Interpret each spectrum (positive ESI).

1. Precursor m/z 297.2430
279.2322 <79> = C18H31O2+ loss of H2O
261.2217 <24> = C18H29O+ loss of 2 H2O
163.1119 <13> = C11H15O+
159.1174 <15> = C12H15+
149.1327 <28> = C11H17+
147.1171 <22> = C11H15+
145.1014 <15> = C11H13+
137.1327 <16> = C10H17+
135.1168 <19> = C10H15+
133.1013 <29> = C10H13+
123.1170 <33> = C9H15+
123.0805 <13> = C8H11O+
121.1014 <36> = C9H13+
113.0963 <38> = C7H13O+
109.1013 <32> = C8H13+
107.0857 <25> = C8H11+
99.0806 <16> = C6H11O+
97.1013 <23> = C7H13+
97.0649 <13> = C6H9O+
95.0857 <91> = C7H11+
93.0701 <35> = C7H9+
85.1015 <46> = C6H13+
83.0858 <15> = C6H11+
81.0701 <100> = C6H9+
71.0859 <14> = C5H11+
69.0703 <22> = C5H9+
67.0546 <58> = C5H7+
55.0548 <15> = C4H7+
Result: Tentatively the lipid FA 18:1;O2 (C18H34O4, [M+H-H2O]+). Eluted at 233 s.

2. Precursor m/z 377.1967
361.2856 <100>
344.2589 <38>
294.1418 <19>
293.1388 <95> = C16H21O5+ loss of C5H8O
290.2125 <13>
279.2326 <30>
275.1284 <30> = C16H19O4+
273.1860 <13> = C18H25O2+
245.1905 <12> = C17H25O+
173.1329 <12> = C13H17+
149.1327 <13> = C11H17+
147.0806 <12> = C10H11O+
135.1171 <19> = C10H15+
133.1015 <11> = C10H13+
123.1170 <23> = C9H15+
121.1013 <17> = C9H13+
109.1013 <36> = C8H13+
107.0857 <21> = C8H11+
105.0701 <10> = C8H9+
95.0857 <68> = C7H11+
93.0701 <18> = C7H9+
85.0650 <14> = C5H9O+
81.0702 <69> = C6H9+
79.0545 <16> = C6H7+
72.0812 <69>
69.0703 <17> = C5H9+
67.0547 <56> = C5H7+
57.0704 <21> = C4H9+
Result: Likely formula C21H28O6 ([M+H]+, ion C21H29O6+). Eluted at 234 s.

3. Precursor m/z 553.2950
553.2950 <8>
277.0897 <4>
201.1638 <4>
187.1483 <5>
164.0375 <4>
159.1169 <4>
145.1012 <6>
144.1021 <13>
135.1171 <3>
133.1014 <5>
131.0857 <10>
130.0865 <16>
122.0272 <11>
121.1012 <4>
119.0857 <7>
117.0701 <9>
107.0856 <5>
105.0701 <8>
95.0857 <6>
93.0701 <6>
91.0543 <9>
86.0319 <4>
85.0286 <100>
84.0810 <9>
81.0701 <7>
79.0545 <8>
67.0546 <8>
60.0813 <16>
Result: Formula candidates: C28H45N2O7S+ 0.66. Under C28H45N2O7S+: peaks explained: 187.1483 C14H19+, 159.1169 C12H15+, 145.1012 C11H13+, 144.1021 C7H14NO2+, 133.1014 C10H13+, 131.0857 C10H11+, 130.0865 C6H12NO2+, 122.0272 C3H8NO2S+, 121.1012 C9H13+, 119.0857 C9H11+, 117.0701 C9H9+, 107.0856 C8H11+, 105.0701 C8H9+, 95.0857 C7H11+, 93.0701 C7H9+, 91.0543 C7H7+, 85.0286 C4H5O2+, 84.0810 C5H10N+, 81.0701 C6H9+, 79.0545 C6H7+, 67.0546 C5H7+, 60.0813 C3H10N+. Eluted at 235 s.

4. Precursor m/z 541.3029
427.2433 <3>
426.2394 <13> = C24H32N3O4+
280.1743 <8>
279.1707 <45> = C15H23N2O3+
263.1394 <21> = C14H19N2O3+
252.1792 <15>
251.1757 <100> = C14H23N2O2+
235.1444 <9> = C13H19N2O2+
207.1495 <26> = C12H19N2O+
149.0963 <5> = C10H13O+
143.1067 <3>
140.1072 <18> = C8H14NO+
139.0949 <6>
138.0916 <86> = C8H12NO+
122.0603 <14> = C7H8NO+
121.0843 <4>
120.0810 <39> = C8H10N+
116.0708 <58> = C5H10NO2+
95.0855 <3>
94.0653 <4> = C6H8N+
86.0966 <4>
70.0655 <11> = C4H8N+
Result: Likely formula C29H40N4O6 ([M+H]+, ion C29H41N4O6+). Eluted at 235 s.

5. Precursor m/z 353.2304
353.2304 <100> = precursor
301.2162 <2>
273.1855 <2>
227.1794 <2> = C17H23+
213.1281 <2>
199.1487 <2> = C15H19+
175.1482 <2> = C13H19+
161.1326 <3> = C12H17+
159.1171 <4> = C12H15+
147.1170 <3> = C11H15+
145.1014 <4> = C11H13+
135.1171 <3> = C10H15+
135.0808 <2> = C9H11O+
133.1014 <4> = C10H13+
131.0858 <2> = C10H11+
123.1170 <3> = C9H15+
121.1013 <4> = C9H13+
119.0858 <3> = C9H11+
109.1014 <4> = C8H13+
107.0857 <4> = C8H11+
105.0700 <3> = C8H9+
101.0599 <2> = C5H9O2+
95.0857 <4> = C7H11+
93.0700 <2> = C7H9+
91.0544 <4> = C7H7+
89.0597 <2>
81.0701 <5> = C6H9+
69.0702 <2> = C5H9+
Result: Likely formula C18H34O5 ([M+Na]+, ion C18H34NaO5+). A better scan would help confirm this. Eluted at 236 s.

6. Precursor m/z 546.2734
467.3209 <17>
466.3164 <59> = C26H44NO6+ loss of SO3
395.2950 <10>
389.1003 <7>
305.2116 <27> = C19H29O3+
210.2324 <6>
196.9792 <6>
193.0863 <8> = C11H13O3+
177.0555 <9> = C10H9O3+
176.8293 <6>
167.7996 <6>
154.9194 <6>
149.1326 <5> = C11H17+
145.1012 <7> = C11H13+
144.1019 <9> = C7H14NO2+
135.1175 <6> = C10H15+
123.0443 <46> = C7H7O2+
121.1014 <6> = C9H13+
119.0857 <7> = C9H11+
116.0710 <7> = C5H10NO2+
109.1011 <6> = C8H13+
107.0857 <10> = C8H11+
95.0857 <11> = C7H11+
91.8920 <9>
90.1124 <5>
85.0287 <100> = C4H5O2+
81.0701 <9> = C6H9+
60.0813 <11> = C3H10N+
Result: Likely formula C26H43NO9S ([M+H]+, ion C26H44NO9S+). Eluted at 238 s.
Ranked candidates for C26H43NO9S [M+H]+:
  C[N+](C)(C)CC(CC(=O)[O-])OC(=O)CCCCCCCCCCCCc1cc(O)cc(OS(=O)(=O)O)c1 (in silico) 0.22
  something else 0.78

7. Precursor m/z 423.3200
423.3195 <100> = precursor
371.2592 <22>
353.2480 <29>
309.2423 <14> = C19H33O3+
307.2271 <13> = C19H31O3+
293.2112 <23>
275.2010 <12>
187.1332 <13> = C10H19O3+
175.1118 <14> = C12H15O+
173.1172 <11> = C9H17O3+
159.1170 <18> = C12H15+
149.0962 <12> = C10H13O+
145.1015 <13> = C11H13+
135.1171 <12> = C10H15+
133.1014 <15> = C10H13+
125.0963 <10> = C8H13O+
121.1014 <17> = C9H13+
119.0857 <16> = C9H11+
109.1013 <22> = C8H13+
107.0857 <12> = C8H11+
105.0700 <12> = C8H9+
99.0806 <11> = C6H11O+
95.0856 <27> = C7H11+
93.0700 <18> = C7H9+
90.9767 <12>
83.0857 <12> = C6H11+
81.0702 <21> = C6H9+
67.0547 <13> = C5H7+
Result: Likely formula C22H44N2O4 ([M+Na]+, ion C22H44N2NaO4+). Another ion of the same compound would help confirm this. Eluted at 239 s.

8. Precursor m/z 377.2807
359.2700 <13> = C22H35N2O2+ loss of H2O
280.2356 <9>
279.2321 <64> = C18H31O2+ loss of C4H6N2O
271.1696 <9>
261.2212 <8> = C18H29O+
209.1539 <9> = C13H21O2+
173.1328 <14> = C13H17+
159.1170 <8> = C12H15+
151.1484 <9> = C11H19+
149.1328 <9> = C11H17+
147.1169 <10> = C11H15+
137.1327 <29> = C10H17+
135.1171 <8> = C10H15+
133.1014 <8> = C10H13+
131.0856 <10> = C10H11+
123.1170 <38> = C9H15+
121.1013 <16> = C9H13+
119.0856 <9> = C9H11+
109.1014 <42> = C8H13+
107.0856 <14> = C8H11+
105.0701 <8> = C8H9+
95.0856 <100> = C7H11+
93.0701 <14> = C7H9+
83.0857 <8> = C6H11+
81.0701 <99> = C6H9+
72.0812 <13> = C4H10N+
69.0703 <13> = C5H9+
67.0546 <64> = C5H7+
Result: Ion formula probably C22H37N2O3+. A better scan would help confirm this. Eluted at 239 s.

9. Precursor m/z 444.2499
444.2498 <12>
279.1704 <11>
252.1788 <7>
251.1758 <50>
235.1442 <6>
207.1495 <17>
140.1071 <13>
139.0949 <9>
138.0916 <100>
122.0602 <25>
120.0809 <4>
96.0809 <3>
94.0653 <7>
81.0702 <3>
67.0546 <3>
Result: Formula candidates: C24H34N3O5+ 0.74. The first would be C24H33N3O5 as [M+H]+. Under C24H34N3O5+: fragments: 279.1704 C15H23N2O3+, 251.1758 C14H23N2O2+, 235.1442 C13H19N2O2+, 207.1495 C12H19N2O+, 140.1071 C8H14NO+, 138.0916 C8H12NO+, 122.0602 C7H8NO+, 94.0653 C6H8N+. Eluted at 240 s.

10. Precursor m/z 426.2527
377.1999 <87> = C18H33O6S+ loss of CH7NO
359.1892 <45> = C18H31O5S+ loss of CH9NO2
355.2646 <20>
341.1783 <24> = C18H29O4S+ loss of CH11NO3
309.2427 <26>
295.2273 <50> = C18H31O3+
278.2202 <21>
277.2166 <100> = C18H29O2+
249.2215 <31> = C17H29O+
231.2111 <43> = C17H27+
195.1381 <20> = C12H19O2+
155.1068 <21> = C9H15O2+
149.1329 <23> = C11H17+
147.1171 <21> = C11H15+
139.1120 <30> = C9H15O+
137.0964 <21> = C9H13O+
135.1171 <32> = C10H15+
133.1015 <31> = C10H13+
125.0963 <21> = C8H13O+
121.1013 <32> = C9H13+
119.0858 <26> = C9H11+
109.1014 <46> = C8H13+
107.0857 <25> = C8H11+
95.0856 <38> = C7H11+
93.0700 <30> = C7H9+
81.0702 <47> = C6H9+
69.0703 <26> = C5H9+
67.0547 <31> = C5H7+
Result: Likely formula C19H36O7S ([M+NH4]+, ion C19H40NO7S+). Eluted at 240 s.

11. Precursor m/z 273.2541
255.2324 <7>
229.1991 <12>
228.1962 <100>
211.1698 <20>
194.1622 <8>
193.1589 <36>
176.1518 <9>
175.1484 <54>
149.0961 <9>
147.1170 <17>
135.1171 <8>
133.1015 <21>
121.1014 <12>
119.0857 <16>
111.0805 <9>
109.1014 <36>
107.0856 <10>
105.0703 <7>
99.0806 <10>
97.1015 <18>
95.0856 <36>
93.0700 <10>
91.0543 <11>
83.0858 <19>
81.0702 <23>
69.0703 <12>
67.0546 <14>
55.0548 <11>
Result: Formula candidates: C15H33N2O2+ 0.32. Mass differences fit C2H7N to 228.1962. Low-mass fragments fit 109.1014 C8H13+, 99.0806 C6H11O+, 97.1015 C7H13+, 95.0856 C7H11+, 83.0858 C6H11+, 81.0702 C6H9+, 69.0703 C5H9+, 67.0546 C5H7+, 55.0548 C4H7+. Eluted at 240 s.

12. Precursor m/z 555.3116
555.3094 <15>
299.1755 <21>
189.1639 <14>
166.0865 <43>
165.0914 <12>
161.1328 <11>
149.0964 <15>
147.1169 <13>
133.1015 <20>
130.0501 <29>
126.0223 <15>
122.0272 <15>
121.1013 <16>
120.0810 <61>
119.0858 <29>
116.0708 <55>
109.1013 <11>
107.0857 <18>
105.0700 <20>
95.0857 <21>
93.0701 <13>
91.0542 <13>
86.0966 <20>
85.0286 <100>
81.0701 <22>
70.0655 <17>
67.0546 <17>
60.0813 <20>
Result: Formula candidates: C28H47N2O7S+ 0.11. Low-mass fragments fit 166.0865 C9H12NO2+, 165.0914 C10H13O2+, 161.1328 C12H17+, 149.0964 C10H13O+, 147.1169 C11H15+, 133.1015 C10H13+, 130.0501 C5H8NO3+, 121.1013 C9H13+, 120.0810 C8H10N+, 119.0858 C9H11+, 116.0708 C5H10NO2+, 109.1013 C8H13+, 107.0857 C8H11+, 105.0700 C8H9+, 95.0857 C7H11+, 93.0701 C7H9+, 91.0542 C7H7+, 86.0966 C5H12N+, 85.0286 C4H5O2+, 81.0701 C6H9+, 70.0655 C4H8N+, 67.0546 C5H7+, 60.0813 C3H10N+. Commonly read as 120.0810 (phenylalanine immonium), 86.0966 (leucine or isoleucine immonium), 85.0286 (the acylcarnitine marker), though other structures fit. Eluted at 240 s.

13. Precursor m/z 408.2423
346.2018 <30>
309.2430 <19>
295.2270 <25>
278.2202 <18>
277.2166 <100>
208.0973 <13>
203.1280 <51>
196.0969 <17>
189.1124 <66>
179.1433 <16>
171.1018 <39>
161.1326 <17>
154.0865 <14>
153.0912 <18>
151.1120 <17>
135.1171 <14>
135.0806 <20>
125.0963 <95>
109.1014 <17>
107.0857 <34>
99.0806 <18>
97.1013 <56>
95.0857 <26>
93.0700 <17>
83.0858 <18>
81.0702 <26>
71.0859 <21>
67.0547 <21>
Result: Formula candidates: C19H38NO6S+ 0.32. Low-mass fragments fit 171.1018 C9H15O3+, 161.1326 C12H17+, 154.0865 C8H12NO2+, 153.0912 C9H13O2+, 151.1120 C10H15O+, 135.1171 C10H15+, 135.0806 C9H11O+, 125.0963 C8H13O+, 109.1014 C8H13+, 107.0857 C8H11+, 99.0806 C6H11O+, 97.1013 C7H13+, 95.0857 C7H11+, 93.0700 C7H9+, 83.0858 C6H11+, 81.0702 C6H9+, 71.0859 C5H11+, 67.0547 C5H7+. Eluted at 242 s.

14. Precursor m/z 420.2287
303.1708 <7> = C17H23N2O3+
296.1481 <17>
295.1446 <100> = C18H19N2O2+
291.1707 <10> = C16H23N2O3+
181.1055 <3>
180.1021 <22> = C10H14NO2+
167.0899 <8>
166.0866 <74> = C9H12NO2+
131.0687 <4>
130.0654 <41> = C9H8N+
124.0761 <3>
Result: Ion formula probably C25H30N3O3+. Eluted at 242 s.

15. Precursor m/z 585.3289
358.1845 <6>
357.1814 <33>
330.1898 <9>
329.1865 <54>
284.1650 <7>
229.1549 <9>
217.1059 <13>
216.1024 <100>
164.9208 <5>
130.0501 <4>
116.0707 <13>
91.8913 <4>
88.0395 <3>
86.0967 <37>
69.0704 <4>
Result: Formula candidates: C31H45N4O7+ 0.14. Low-mass fragments fit 116.0707 C5H10NO2+, 86.0967 C5H12N+. Commonly read as 86.0967 (leucine or isoleucine immonium), though other structures fit. Eluted at 243 s.

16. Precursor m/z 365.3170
365.3155 <6> = precursor
348.3098 <12>
347.3062 <58> = C22H39N2O+ loss of H2O
331.2829 <13>
330.2797 <49> = C22H36NO+ loss of H2O + NH3
259.2061 <8>
217.1954 <7> = C16H25+
196.0971 <7>
191.1070 <10> = C12H15O2+
175.1486 <7> = C13H19+
161.1327 <5> = C12H17+
154.0864 <7> = C8H12NO2+
151.0757 <23> = C9H11O2+
138.1279 <7> = C9H16N+
133.1011 <9> = C10H13+
126.0916 <6> = C7H12NO+
119.0859 <11> = C9H11+
109.1014 <5> = C8H13+
107.0857 <7> = C8H11+
105.0701 <10> = C8H9+
95.0857 <6> = C7H11+
93.0700 <9> = C7H9+
91.0543 <6> = C7H7+
89.1074 <7> = C4H13N2+
81.0701 <10> = C6H9+
72.0812 <100> = C4H10N+
70.0656 <36> = C4H8N+
67.0547 <7> = C5H7+
Result: Tentatively the lipid FA 18:3;O amide of putrescine (C22H40N2O2, [M+H]+). Eluted at 243 s.

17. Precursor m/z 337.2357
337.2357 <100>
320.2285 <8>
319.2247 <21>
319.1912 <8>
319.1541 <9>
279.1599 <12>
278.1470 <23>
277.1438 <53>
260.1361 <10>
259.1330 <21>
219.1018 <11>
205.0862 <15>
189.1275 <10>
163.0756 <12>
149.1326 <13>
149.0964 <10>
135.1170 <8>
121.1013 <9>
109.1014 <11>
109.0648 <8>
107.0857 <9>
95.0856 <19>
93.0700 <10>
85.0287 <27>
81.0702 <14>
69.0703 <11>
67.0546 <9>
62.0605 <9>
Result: Ion formula probably C18H34NaO4+. The call may need more than this one scan. Eluted at 244 s.

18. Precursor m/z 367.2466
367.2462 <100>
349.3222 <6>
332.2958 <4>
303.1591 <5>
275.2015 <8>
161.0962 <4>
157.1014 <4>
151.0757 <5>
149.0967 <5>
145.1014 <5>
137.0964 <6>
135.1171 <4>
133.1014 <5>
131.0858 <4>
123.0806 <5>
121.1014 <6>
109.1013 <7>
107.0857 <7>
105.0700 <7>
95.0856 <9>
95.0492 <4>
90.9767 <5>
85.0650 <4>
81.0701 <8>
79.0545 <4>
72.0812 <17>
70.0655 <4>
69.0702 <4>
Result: Low-mass fragments fit 157.1014 C12H13+, 151.0757 C9H11O2+, 149.0967 C10H13O+, 145.1014 C11H13+, 137.0964 C9H13O+, 135.1171 C10H15+, 133.1014 C10H13+, 131.0858 C10H11+, 123.0806 C8H11O+, 121.1014 C9H13+, 109.1013 C8H13+, 107.0857 C8H11+, 105.0700 C8H9+, 95.0856 C7H11+, 95.0492 C6H7O+, 85.0650 C5H9O+, 81.0701 C6H9+, 79.0545 C6H7+, 72.0812 C4H10N+, 70.0655 C4H8N+, 69.0702 C5H9+. Commonly read as 70.0655 (proline immonium), though other structures fit. Eluted at 245 s.

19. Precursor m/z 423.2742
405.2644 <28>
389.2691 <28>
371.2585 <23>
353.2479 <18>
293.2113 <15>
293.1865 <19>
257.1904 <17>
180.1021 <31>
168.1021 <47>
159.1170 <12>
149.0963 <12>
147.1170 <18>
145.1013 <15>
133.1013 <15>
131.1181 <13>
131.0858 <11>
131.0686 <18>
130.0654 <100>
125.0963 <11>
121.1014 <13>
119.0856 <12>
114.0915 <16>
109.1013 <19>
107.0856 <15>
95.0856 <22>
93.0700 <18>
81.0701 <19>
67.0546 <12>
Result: The ion is C24H39O6+. A better scan would help confirm this. Eluted at 245 s.

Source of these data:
Organism or sample type: Mus musculus
Acquired on: Q Exactive
Material: feces
Method: C18 positive mode DDA Q Exactive
Study: Maternal Infant Mouse Antibiotics
Tags: antibiotics, milk
MassIVE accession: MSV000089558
